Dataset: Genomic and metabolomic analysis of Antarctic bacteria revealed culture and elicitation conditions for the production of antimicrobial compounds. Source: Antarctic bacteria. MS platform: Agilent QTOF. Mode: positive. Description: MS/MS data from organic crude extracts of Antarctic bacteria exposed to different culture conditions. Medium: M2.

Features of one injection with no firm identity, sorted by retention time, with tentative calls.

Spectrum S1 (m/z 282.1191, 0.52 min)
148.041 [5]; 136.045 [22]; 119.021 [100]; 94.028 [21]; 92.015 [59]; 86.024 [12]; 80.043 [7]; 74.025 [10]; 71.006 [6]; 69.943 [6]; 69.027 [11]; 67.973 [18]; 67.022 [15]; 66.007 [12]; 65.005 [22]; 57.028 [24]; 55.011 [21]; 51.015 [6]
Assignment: Ion formula probably C11H16N5O4+. Much of the strong signal is not assigned to this ion.

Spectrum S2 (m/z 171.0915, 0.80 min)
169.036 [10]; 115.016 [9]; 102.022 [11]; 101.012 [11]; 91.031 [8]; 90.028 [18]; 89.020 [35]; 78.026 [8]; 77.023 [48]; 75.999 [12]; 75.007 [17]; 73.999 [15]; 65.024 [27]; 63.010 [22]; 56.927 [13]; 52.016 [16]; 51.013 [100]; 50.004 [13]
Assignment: Ion formula C11H11N2+; adduct and structure open. This ion alone may not settle the call. Much of the strong signal is not assigned to this ion.

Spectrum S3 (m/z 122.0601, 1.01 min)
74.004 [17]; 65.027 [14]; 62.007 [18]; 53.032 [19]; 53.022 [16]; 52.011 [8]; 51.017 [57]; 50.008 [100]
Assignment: Ion formula C7H8NO+; adduct and structure open. This scan alone may not settle the call. Much of the strong signal is not assigned to this ion.

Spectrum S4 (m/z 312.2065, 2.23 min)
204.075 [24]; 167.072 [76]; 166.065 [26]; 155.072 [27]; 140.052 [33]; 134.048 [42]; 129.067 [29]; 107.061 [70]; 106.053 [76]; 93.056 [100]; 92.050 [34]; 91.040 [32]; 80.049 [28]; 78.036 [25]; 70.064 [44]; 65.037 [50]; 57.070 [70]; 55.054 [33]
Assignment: Ranked ion formulas (unconfirmed): C19H26N3O+ 0.61. The first would be C19H25N3O as [M+H]+. Under C19H26N3O+: fragment formulas: 166.065 C12H8N+, 107.061 C6H7N2+, 92.050 C6H6N+, 80.049 C5H6N+, 70.064 C4H8N+, 65.037 C5H5+, 57.070 C4H9+, 55.054 C4H7+. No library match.

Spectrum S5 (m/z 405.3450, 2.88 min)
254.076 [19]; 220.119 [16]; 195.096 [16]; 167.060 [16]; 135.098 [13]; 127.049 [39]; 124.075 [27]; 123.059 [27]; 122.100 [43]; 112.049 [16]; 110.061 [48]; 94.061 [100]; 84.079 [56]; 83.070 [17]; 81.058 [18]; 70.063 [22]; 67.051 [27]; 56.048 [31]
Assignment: By mass alone: 112.049 C4H6N3O+, 84.079 C5H10N+. Commonly read as 84.079 (lysine or pipecolate immonium), though other structures fit. No formula scored well. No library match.

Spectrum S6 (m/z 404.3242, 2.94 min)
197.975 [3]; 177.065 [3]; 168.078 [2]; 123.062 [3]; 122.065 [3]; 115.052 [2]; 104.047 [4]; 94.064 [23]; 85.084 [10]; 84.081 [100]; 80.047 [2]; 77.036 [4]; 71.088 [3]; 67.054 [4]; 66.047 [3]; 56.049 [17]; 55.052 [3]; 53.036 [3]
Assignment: By mass alone: 84.081 C5H10N+, 56.049 C3H6N+. Commonly read as 84.081 (lysine or pipecolate immonium), though other structures fit. Ranked ion formulas (unconfirmed): C24H42N3O2+ 0.29. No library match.
